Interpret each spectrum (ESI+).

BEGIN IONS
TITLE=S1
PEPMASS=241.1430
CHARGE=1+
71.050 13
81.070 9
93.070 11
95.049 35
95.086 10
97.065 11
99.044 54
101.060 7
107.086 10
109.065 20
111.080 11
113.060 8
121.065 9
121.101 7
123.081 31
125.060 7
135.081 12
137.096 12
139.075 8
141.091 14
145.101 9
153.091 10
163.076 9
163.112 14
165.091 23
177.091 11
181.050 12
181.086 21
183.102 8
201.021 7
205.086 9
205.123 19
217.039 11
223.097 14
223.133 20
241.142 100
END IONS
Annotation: Precursor loses H2O to 223.133, 2 H2O to 205.123, C6H10O4 to 95.086. Candidate ion formulas, none certain: C13H21O4+ (87% of fragment height). Top candidate: [M+H]+ of C13H20O4. Under C13H21O4+: assigned ions: 223.133 C13H19O3+, 205.123 C13H17O2+, 183.102 C10H15O3+, 181.086 C10H13O3+, 177.091 C11H13O2+, 165.091 C10H13O2+, 163.112 C11H15O+, 163.076 C10H11O2+, 153.091 C9H13O2+, 145.101 C11H13+, 141.091 C8H13O2+, 139.075 C8H11O2+, 137.096 C9H13O+, 125.060 C7H9O2+, 121.065 C8H9O+, 113.060 C6H9O2+, 111.080 C7H11O+, 109.065 C7H9O+, 107.086 C8H11+, 101.060 C5H9O2+, 99.044 C5H7O2+, 97.065 C6H9O+, 95.086 C7H11+, 95.049 C6H7O+, 93.070 C7H9+, 81.070 C6H9+, 71.050 C4H7O+. Observed at 1.8 min.

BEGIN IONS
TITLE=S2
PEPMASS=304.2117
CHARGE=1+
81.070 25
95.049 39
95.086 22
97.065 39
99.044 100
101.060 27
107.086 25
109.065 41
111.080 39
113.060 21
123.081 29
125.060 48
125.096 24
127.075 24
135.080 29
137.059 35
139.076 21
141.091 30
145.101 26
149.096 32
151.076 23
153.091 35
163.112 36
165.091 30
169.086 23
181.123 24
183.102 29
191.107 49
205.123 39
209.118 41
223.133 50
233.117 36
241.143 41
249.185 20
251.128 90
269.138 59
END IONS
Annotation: A weak lead: CAR 8:0;O, C15H29NO5, [M+H]+. This scan alone may not settle the call. (p = 0.69). Observed at 1.9 min.
Peak formulas, by exact mass: m/z 81.070 C6H9+; m/z 95.049 C6H7O+; m/z 95.086 C7H11+; m/z 97.065 C6H9O+; m/z 99.044 C5H7O2+; m/z 101.060 C5H9O2+; m/z 107.086 C8H11+ (loss of C7H19NO5); m/z 109.065 C7H9O+ (loss of C8H21NO4); m/z 111.080 C7H11O+ (loss of C8H19NO4); m/z 113.060 C6H9O2+ (loss of C9H21NO3); m/z 125.060 C7H9O2+ (loss of C8H21NO3); m/z 127.075 C7H11O2+ (loss of C8H19NO3); m/z 137.059 C8H9O2+ (loss of C7H21NO3); m/z 139.076 C8H11O2+ (loss of C7H19NO3); m/z 141.091 C8H13O2+ (loss of C7H17NO3); m/z 145.101 C11H13+ (loss of C4H17NO5); m/z 151.076 C9H11O2+ (loss of C6H19NO3); m/z 153.091 C9H13O2+ (loss of C6H17NO3); m/z 163.112 C11H15O+ (loss of C4H15NO4); m/z 165.091 C10H13O2+ (loss of C5H17NO3); m/z 191.107 C12H15O2+ (loss of C3H15NO3); m/z 205.123 C13H17O2+ (loss of C2H13NO3); m/z 209.118 C12H17O3+ (loss of C3H13NO2); m/z 223.133 C13H19O3+ (loss of C2H11NO2); m/z 241.143 C13H21O4+ (loss of C2H9NO)

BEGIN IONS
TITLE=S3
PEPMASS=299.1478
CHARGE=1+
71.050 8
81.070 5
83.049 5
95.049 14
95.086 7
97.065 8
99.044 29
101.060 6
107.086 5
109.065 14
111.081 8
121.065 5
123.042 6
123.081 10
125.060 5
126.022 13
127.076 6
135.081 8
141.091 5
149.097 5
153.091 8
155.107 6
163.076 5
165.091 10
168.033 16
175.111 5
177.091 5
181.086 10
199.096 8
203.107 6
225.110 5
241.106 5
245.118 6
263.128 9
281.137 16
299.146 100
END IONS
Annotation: Precursor loses H2O to 281.137, 2 H2O to 263.128, C6H10O4 to 153.091. By mass alone: 127.076 C7H11O2+, 111.081 C7H11O+, 109.065 C7H9O+, 107.086 C8H11+, 101.060 C5H9O2+, 99.044 C5H7O2+, 97.065 C6H9O+, 95.086 C7H11+, 95.049 C6H7O+, 83.049 C5H7O+, 81.070 C6H9+, 71.050 C4H7O+. Observed at 1.9 min.

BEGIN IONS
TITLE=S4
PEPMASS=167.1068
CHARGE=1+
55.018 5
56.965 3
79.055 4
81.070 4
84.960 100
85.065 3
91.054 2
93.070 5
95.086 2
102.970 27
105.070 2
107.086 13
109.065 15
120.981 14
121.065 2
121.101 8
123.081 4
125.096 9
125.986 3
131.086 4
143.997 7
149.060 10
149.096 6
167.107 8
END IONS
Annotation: Likely formula C10H14O2 ([M+H]+, ion C10H15O2+). Much of the strong signal is not assigned to this ion. Observed at 2.1 min.

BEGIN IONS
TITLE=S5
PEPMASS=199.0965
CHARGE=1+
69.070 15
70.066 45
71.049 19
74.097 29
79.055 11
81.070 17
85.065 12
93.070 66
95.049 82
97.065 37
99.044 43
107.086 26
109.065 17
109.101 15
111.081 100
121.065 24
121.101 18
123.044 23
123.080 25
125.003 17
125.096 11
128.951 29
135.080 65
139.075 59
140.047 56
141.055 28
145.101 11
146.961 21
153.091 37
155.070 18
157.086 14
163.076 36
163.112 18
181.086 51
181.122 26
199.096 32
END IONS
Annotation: Precursor loses H2O to 181.086, 2 H2O to 163.076, CH2O2 to 153.091, C2H4O2 to 139.075. By mass alone: 157.086 C8H13O3+, 155.070 C8H11O3+, 145.101 C11H13+, 141.055 C7H9O3+, 123.044 C7H7O2+, 111.081 C7H11O+, 109.101 C8H13+, 109.065 C7H9O+, 107.086 C8H11+, 99.044 C5H7O2+, 97.065 C6H9O+, 95.049 C6H7O+, 93.070 C7H9+, 85.065 C5H9O+, 81.070 C6H9+, 79.055 C6H7+, 71.049 C4H7O+, 70.066 C4H8N+, 69.070 C5H9+. Possible markers: 70.066 (proline immonium). Observed at 1.6 min.

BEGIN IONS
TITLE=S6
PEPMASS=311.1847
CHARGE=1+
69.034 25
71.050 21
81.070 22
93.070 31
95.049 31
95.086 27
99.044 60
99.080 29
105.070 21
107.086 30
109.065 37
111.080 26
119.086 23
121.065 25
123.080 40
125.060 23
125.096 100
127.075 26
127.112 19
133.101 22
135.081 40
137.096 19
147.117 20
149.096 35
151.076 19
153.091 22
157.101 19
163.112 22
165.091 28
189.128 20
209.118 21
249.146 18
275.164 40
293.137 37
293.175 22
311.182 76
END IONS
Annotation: Tentative composition C17H27O5+. This scan alone may not settle the call. (p = 0.87). Observed at 2.2 min.
Peak formulas, by exact mass: m/z 69.034 C4H5O+; m/z 71.050 C4H7O+; m/z 81.070 C6H9+; m/z 93.070 C7H9+; m/z 95.049 C6H7O+; m/z 95.086 C7H11+; m/z 99.044 C5H7O2+; m/z 99.080 C6H11O+; m/z 105.070 C8H9+; m/z 107.086 C8H11+; m/z 109.065 C7H9O+; m/z 111.080 C7H11O+; m/z 119.086 C9H11+ (loss of C8H16O5); m/z 121.065 C8H9O+ (loss of C9H18O4); m/z 125.060 C7H9O2+ (loss of C10H18O3); m/z 127.075 C7H11O2+ (loss of C10H16O3); m/z 127.112 C8H15O+ (loss of C9H12O4); m/z 137.096 C9H13O+ (loss of C8H14O4); m/z 147.117 C11H15+ (loss of C6H12O5); m/z 151.076 C9H11O2+ (loss of C8H16O3); m/z 153.091 C9H13O2+ (loss of C8H14O3); m/z 157.101 C12H13+ (loss of C5H14O5); m/z 163.112 C11H15O+ (loss of C6H12O4); m/z 165.091 C10H13O2+ (loss of C7H14O3); m/z 189.128 C13H17O+ (loss of C4H10O4); m/z 209.118 C12H17O3+ (loss of C5H10O2); m/z 275.164 C17H23O3+ (loss of 2 H2O); m/z 293.175 C17H25O4+ (loss of H2O); m/z 311.182 C17H27O5+ precursor

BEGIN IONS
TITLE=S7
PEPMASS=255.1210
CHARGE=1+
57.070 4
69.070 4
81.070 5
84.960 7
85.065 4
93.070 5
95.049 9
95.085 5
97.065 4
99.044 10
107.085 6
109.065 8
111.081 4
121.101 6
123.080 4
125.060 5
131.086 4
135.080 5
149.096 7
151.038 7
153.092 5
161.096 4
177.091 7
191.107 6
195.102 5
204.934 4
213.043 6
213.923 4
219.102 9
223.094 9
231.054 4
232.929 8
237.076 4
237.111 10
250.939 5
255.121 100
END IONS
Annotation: Likely formula C11H20O5 ([M+Na]+, ion C11H20NaO5+). This scan alone may not settle the call. (p = 0.86). Observed at 1.4 min.
Peak formulas, by exact mass: m/z 57.070 C4H9+ (loss of C7H11NaO5); m/z 69.070 C5H9+ (loss of C6H11NaO5); m/z 81.070 C6H9+ (loss of C5H11NaO5); m/z 85.065 C5H9O+ (loss of C6H11NaO4); m/z 93.070 C7H9+ (loss of C4H11NaO5); m/z 95.049 C6H7O+ (loss of C5H13NaO4); m/z 95.085 C7H11+ (loss of C4H9NaO5); m/z 97.065 C6H9O+ (loss of C5H11NaO4); m/z 99.044 C5H7O2+ (loss of C6H13NaO3); m/z 107.085 C8H11+ (loss of C3H9NaO5); m/z 109.065 C7H9O+ (loss of C4H11NaO4); m/z 111.081 C7H11O+ (loss of C4H9NaO4); m/z 125.060 C7H9O2+ (loss of C4H11NaO3); m/z 131.086 C10H11+ (loss of CH9NaO5); m/z 153.092 C9H13O2+ (loss of C2H7NaO3); m/z 161.096 C11H13O+ (loss of H7NaO4); m/z 177.091 C11H13O2+ (loss of H7NaO3); m/z 195.102 C11H15O3+ (loss of H5NaO2); m/z 223.094 C10H16NaO4+ (loss of CH4O); m/z 255.121 C11H20NaO5+ precursor

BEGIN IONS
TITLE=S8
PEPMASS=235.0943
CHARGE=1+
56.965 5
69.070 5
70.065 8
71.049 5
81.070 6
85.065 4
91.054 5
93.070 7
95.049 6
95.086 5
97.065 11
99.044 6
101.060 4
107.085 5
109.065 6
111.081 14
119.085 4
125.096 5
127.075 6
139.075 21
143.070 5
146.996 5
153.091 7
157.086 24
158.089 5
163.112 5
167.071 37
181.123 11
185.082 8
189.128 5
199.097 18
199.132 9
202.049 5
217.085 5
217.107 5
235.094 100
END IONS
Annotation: By mass alone: 157.086 C8H13O3+, 143.070 C7H11O3+, 119.085 C9H11+, 111.081 C7H11O+, 109.065 C7H9O+, 107.085 C8H11+, 99.044 C5H7O2+, 97.065 C6H9O+, 95.086 C7H11+, 93.070 C7H9+, 91.054 C7H7+, 85.065 C5H9O+, 81.070 C6H9+, 71.049 C4H7O+, 70.065 C4H8N+, 69.070 C5H9+. Possible markers: 70.065 (proline immonium). Observed at 1.7 min.

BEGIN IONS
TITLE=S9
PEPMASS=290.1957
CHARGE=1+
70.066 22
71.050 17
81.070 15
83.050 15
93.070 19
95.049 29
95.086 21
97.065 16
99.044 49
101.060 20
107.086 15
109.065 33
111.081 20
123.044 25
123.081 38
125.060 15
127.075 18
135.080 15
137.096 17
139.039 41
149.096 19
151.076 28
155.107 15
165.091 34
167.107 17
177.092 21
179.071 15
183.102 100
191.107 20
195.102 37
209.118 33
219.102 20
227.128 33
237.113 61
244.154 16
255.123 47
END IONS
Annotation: Tentative composition C14H28NO5+. This scan alone may not settle the call. (p = 0.80). Observed at 2.0 min.
Peak formulas, by exact mass: m/z 70.066 C4H8N+; m/z 71.050 C4H7O+; m/z 81.070 C6H9+; m/z 83.050 C5H7O+; m/z 93.070 C7H9+ (loss of C7H19NO5); m/z 95.049 C6H7O+ (loss of C8H21NO4); m/z 95.086 C7H11+ (loss of C7H17NO5); m/z 97.065 C6H9O+ (loss of C8H19NO4); m/z 99.044 C5H7O2+ (loss of C9H21NO3); m/z 101.060 C5H9O2+ (loss of C9H19NO3); m/z 107.086 C8H11+ (loss of C6H17NO5); m/z 109.065 C7H9O+ (loss of C7H19NO4); m/z 111.081 C7H11O+ (loss of C7H17NO4); m/z 123.044 C7H7O2+ (loss of C7H21NO3); m/z 125.060 C7H9O2+ (loss of C7H19NO3); m/z 127.075 C7H11O2+ (loss of C7H17NO3); m/z 137.096 C9H13O+ (loss of C5H15NO4); m/z 139.039 C7H7O3+ (loss of C7H21NO2); m/z 151.076 C9H11O2+ (loss of C5H17NO3); m/z 155.107 C9H15O2+ (loss of C5H13NO3); m/z 177.092 C11H13O2+ (loss of C3H15NO3); m/z 191.107 C12H15O2+ (loss of C2H13NO3); m/z 195.102 C11H15O3+ (loss of C3H13NO2); m/z 209.118 C12H17O3+ (loss of C2H11NO2); m/z 227.128 C12H19O4+ (loss of C2H9NO); m/z 244.154 C12H22NO4+ (loss of C2H6O)

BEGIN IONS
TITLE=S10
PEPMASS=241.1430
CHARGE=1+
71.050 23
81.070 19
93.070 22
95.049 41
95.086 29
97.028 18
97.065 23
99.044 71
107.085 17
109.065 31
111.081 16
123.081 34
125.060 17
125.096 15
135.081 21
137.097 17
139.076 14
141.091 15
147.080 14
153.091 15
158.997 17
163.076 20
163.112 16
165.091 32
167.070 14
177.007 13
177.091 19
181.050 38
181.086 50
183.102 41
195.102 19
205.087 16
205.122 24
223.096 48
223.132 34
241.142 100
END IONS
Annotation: Precursor loses H2O to 223.132, 2 H2O to 205.122, C2H6O to 195.102, C6H10O4 to 95.086. By mass alone: 163.112 C11H15O+, 141.091 C8H13O2+, 137.097 C9H13O+, 125.060 C7H9O2+, 111.081 C7H11O+, 109.065 C7H9O+, 107.085 C8H11+, 99.044 C5H7O2+, 97.065 C6H9O+, 97.028 C5H5O2+, 95.086 C7H11+, 95.049 C6H7O+, 93.070 C7H9+, 81.070 C6H9+, 71.050 C4H7O+. Observed at 1.4 min.

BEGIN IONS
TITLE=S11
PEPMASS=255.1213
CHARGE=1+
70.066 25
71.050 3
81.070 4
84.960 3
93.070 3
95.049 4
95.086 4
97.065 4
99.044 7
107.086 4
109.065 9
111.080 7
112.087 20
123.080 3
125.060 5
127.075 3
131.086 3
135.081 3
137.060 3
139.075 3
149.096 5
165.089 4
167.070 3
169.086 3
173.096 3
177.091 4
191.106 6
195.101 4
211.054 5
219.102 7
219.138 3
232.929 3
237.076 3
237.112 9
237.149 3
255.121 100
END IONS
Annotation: Precursor loses H2O to 237.112, C2H4O2 to 195.101, CH2O2 + H2O to 191.106. By mass alone: 131.086 C10H11+, 127.075 C7H11O2+, 125.060 C7H9O2+, 112.087 C5H10N3+, 111.080 C7H11O+, 109.065 C7H9O+, 107.086 C8H11+, 99.044 C5H7O2+, 97.065 C6H9O+, 95.086 C7H11+, 95.049 C6H7O+, 93.070 C7H9+, 81.070 C6H9+, 71.050 C4H7O+, 70.066 C4H8N+. Possible markers: 70.066 (proline immonium). Observed at 1.6 min.

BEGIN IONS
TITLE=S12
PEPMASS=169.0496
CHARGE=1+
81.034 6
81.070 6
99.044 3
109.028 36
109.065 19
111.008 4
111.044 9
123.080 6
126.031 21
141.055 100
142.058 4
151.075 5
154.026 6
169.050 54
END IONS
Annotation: Likely formula C8H8O4 ([M+H]+, ion C8H9O4+). (p = 0.82). Observed at 1.7 min.
Possible structures for C8H8O4 [M+H]+ (probability): 2,6-Dimethoxyquinone, COC1=CC(=O)C=C(OC)C1=O (0.30); 2,5-Dimethoxy-1,4-benzoquinone, COC1=CC(=O)C(OC)=CC1=O (0.17); 4,5-dimethoxycyclohexa-3,5-diene-1,2-dione, COC1=CC(=O)C(=O)C=C1OC (0.09); 3,5-dimethoxycyclohexa-3,5-diene-1,2-dione, COC1=CC(=O)C(=O)C(OC)=C1 (0.05); not listed (0.39)
Peak formulas, by exact mass: m/z 81.034 C5H5O+ (loss of C3H4O3); m/z 81.070 C6H9+ (loss of C2O4); m/z 109.028 C6H5O2+ (loss of C2H4O2); m/z 111.044 C6H7O2+ (loss of C2H2O2); m/z 126.031 C6H6O3+•; m/z 141.055 C7H9O3+ (loss of CO); m/z 169.050 C8H9O4+ precursor

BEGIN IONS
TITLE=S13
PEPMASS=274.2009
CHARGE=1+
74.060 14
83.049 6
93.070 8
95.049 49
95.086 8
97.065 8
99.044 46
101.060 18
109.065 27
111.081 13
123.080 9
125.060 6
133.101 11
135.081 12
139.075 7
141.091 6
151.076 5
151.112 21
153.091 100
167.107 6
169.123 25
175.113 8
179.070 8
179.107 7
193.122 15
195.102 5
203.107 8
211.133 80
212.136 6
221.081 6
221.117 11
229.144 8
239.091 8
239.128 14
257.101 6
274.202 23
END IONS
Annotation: Ion formula C14H28NO4+; adduct and structure open. This scan alone may not settle the call. (p = 0.94). Observed at 1.8 min.
Peak formulas, by exact mass: m/z 83.049 C5H7O+ (loss of C9H21NO3); m/z 93.070 C7H9+ (loss of C7H19NO4); m/z 95.049 C6H7O+ (loss of C8H21NO3); m/z 95.086 C7H11+ (loss of C7H17NO4); m/z 97.065 C6H9O+ (loss of C8H19NO3); m/z 99.044 C5H7O2+ (loss of C9H21NO2); m/z 101.060 C5H9O2+ (loss of C9H19NO2); m/z 109.065 C7H9O+ (loss of C7H19NO3); m/z 111.081 C7H11O+ (loss of C7H17NO3); m/z 125.060 C7H9O2+ (loss of C7H19NO2); m/z 139.075 C8H11O2+ (loss of C6H17NO2); m/z 141.091 C8H13O2+ (loss of C6H15NO2); m/z 169.123 C10H17O2+ (loss of C4H11NO2); m/z 175.113 C12H15O+ (loss of C2H13NO3); m/z 179.107 C11H15O2+ (loss of C3H13NO2); m/z 193.122 C12H17O2+ (loss of C2H11NO2); m/z 211.133 C12H19O3+ (loss of C2H9NO); m/z 229.144 C12H21O4+ (loss of C2H7N); m/z 274.202 C14H28NO4+ precursor

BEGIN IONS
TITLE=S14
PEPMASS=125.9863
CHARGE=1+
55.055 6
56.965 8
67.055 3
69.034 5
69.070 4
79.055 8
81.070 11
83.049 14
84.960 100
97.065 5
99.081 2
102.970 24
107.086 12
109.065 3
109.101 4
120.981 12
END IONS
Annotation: Unassigned. Observed at 2.0 min.

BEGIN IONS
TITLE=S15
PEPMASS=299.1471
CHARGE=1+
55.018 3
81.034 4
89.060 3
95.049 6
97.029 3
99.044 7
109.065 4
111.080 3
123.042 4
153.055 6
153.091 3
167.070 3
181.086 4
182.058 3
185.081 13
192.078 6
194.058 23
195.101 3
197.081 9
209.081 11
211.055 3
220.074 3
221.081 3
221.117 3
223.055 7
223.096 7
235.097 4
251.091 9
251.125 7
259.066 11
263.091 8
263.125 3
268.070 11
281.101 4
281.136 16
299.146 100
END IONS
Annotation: Ion formula C13H24NaO6+; adduct and structure open. This scan alone may not settle the call. Observed at 1.7 min.

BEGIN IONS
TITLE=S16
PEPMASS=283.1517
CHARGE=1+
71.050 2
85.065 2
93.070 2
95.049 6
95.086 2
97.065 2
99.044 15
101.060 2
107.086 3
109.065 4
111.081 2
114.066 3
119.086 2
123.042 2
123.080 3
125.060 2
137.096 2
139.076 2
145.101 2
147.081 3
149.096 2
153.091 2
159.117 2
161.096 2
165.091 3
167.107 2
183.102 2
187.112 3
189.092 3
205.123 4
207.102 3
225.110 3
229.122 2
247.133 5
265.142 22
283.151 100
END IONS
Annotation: Tentative composition C13H24NaO5+. This scan alone may not settle the call. (p = 0.85). Observed at 1.9 min.
Peak formulas, by exact mass: m/z 71.050 C4H7O+; m/z 85.065 C5H9O+ (loss of C8H15NaO4); m/z 93.070 C7H9+ (loss of C6H15NaO5); m/z 95.049 C6H7O+ (loss of C7H17NaO4); m/z 95.086 C7H11+ (loss of C6H13NaO5); m/z 97.065 C6H9O+ (loss of C7H15NaO4); m/z 99.044 C5H7O2+ (loss of C8H17NaO3); m/z 101.060 C5H9O2+ (loss of C8H15NaO3); m/z 107.086 C8H11+ (loss of C5H13NaO5); m/z 109.065 C7H9O+ (loss of C6H15NaO4); m/z 111.081 C7H11O+ (loss of C6H13NaO4); m/z 119.086 C9H11+ (loss of C4H13NaO5); m/z 123.042 C5H8NaO2+ (loss of C8H16O3); m/z 125.060 C7H9O2+ (loss of C6H15NaO3); m/z 137.096 C9H13O+ (loss of C4H11NaO4); m/z 139.076 C8H11O2+ (loss of C5H13NaO3); m/z 145.101 C11H13+ (loss of C2H11NaO5); m/z 147.081 C10H11O+ (loss of C3H13NaO4); m/z 153.091 C9H13O2+ (loss of C4H11NaO3); m/z 159.117 C12H15+ (loss of CH9NaO5); m/z 161.096 C11H13O+ (loss of C2H11NaO4); m/z 165.091 C10H13O2+ (loss of C3H11NaO3); m/z 167.107 C10H15O2+ (loss of C3H9NaO3); m/z 183.102 C10H15O3+ (loss of C3H9NaO2); m/z 187.112 C13H15O+ (loss of H9NaO4); m/z 205.123 C13H17O2+ (loss of H7NaO3); m/z 225.110 C10H18NaO4+ (loss of C3H6O); m/z 265.142 C13H22NaO4+ (loss of H2O); m/z 283.151 C13H24NaO5+ precursor

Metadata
Source: Homo sapiens
MS platform: Q Exactive
Run details: method: C18 positive ESI, Q Exactive; clinical group: healthy; extract: ethanol-water (9:1); material: vagina
Title: Amerindians UrbanizationGradient
Repository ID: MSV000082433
